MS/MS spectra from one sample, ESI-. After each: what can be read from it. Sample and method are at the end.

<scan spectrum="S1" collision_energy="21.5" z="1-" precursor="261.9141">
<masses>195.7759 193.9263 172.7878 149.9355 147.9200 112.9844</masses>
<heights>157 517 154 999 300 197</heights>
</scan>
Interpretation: Likely inorganic or metal-containing ion. tR 1415 s.

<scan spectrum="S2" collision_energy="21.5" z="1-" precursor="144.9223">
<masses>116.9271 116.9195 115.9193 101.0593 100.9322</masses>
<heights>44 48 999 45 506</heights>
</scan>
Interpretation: Likely inorganic or metal-containing ion. tR 1415 s.

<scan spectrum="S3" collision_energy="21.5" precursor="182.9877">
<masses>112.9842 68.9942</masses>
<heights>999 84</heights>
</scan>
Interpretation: Likely inorganic or metal-containing ion. This scan alone may not settle the call. tR 1415 s.

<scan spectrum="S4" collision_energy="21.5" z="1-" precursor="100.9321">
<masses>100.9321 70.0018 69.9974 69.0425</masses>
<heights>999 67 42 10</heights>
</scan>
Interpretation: Likely inorganic or metal-containing ion. This scan alone may not settle the call. tR 1416 s.

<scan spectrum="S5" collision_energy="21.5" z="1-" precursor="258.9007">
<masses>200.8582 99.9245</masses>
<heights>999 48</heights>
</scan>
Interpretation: Likely inorganic or metal-containing ion. This scan alone may not settle the call. tR 1416 s.

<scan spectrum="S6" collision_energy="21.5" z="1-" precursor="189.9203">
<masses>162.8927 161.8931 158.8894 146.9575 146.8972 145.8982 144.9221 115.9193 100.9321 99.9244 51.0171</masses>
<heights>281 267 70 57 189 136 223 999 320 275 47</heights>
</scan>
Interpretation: Likely inorganic or metal-containing ion. tR 1416 s.

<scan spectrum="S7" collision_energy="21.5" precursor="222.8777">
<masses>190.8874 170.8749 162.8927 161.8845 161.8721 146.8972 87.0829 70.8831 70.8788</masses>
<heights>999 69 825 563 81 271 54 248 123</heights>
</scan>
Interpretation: Likely inorganic or metal-containing ion. tR 1416 s.

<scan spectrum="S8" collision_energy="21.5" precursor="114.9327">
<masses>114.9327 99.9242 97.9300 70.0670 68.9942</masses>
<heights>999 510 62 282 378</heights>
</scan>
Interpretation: Likely inorganic or metal-containing ion. This scan alone may not settle the call. tR 1416 s.

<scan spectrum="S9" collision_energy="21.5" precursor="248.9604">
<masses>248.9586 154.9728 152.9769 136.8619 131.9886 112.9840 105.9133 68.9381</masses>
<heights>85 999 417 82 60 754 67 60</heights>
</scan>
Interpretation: Likely inorganic or metal-containing ion. tR 1416 s.

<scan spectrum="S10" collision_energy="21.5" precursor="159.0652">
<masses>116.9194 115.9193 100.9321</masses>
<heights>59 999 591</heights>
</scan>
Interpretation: Likely inorganic or metal-containing ion. The spectrum may be mixed. tR 1417 s.

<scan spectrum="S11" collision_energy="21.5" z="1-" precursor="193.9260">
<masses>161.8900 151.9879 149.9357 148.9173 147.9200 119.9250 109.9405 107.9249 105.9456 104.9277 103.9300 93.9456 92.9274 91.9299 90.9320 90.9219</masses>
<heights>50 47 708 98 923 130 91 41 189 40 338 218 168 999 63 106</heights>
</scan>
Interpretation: Likely inorganic or metal-containing ion. tR 1417 s.

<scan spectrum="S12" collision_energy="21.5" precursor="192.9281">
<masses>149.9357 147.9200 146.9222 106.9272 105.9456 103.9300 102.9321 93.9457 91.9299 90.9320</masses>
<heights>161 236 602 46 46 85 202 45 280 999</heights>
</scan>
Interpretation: Likely inorganic or metal-containing ion. tR 1417 s.

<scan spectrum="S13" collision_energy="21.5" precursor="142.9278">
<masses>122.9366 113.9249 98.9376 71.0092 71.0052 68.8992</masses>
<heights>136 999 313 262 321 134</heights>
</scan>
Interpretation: Likely inorganic or metal-containing ion. tR 1417 s.

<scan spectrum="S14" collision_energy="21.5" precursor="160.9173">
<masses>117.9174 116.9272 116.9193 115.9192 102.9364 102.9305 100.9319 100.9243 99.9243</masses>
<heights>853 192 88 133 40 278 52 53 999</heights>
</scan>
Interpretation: Likely inorganic or metal-containing ion. The spectrum may be mixed. tR 1417 s.

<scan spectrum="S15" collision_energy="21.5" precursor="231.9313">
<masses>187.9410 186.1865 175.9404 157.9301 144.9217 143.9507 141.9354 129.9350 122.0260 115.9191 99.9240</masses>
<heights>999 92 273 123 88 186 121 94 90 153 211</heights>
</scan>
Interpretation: Likely inorganic or metal-containing ion. tR 1417 s.

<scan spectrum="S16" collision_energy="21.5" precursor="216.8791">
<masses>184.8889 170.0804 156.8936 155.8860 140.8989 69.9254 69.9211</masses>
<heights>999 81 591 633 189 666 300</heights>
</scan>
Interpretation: Likely inorganic or metal-containing ion. tR 1418 s.

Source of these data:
Species: Solanum lycopersicum
Acquired on: Thermo Q Exactive Plus Orbitrap
Treatment: hypoxia (48 h waterlogging)
Extract: isopropanol/chloroform/methanol lipid extraction
Material: roots
Method: C30 reversed phase, negative mode
Strain: Moneymaker
Sample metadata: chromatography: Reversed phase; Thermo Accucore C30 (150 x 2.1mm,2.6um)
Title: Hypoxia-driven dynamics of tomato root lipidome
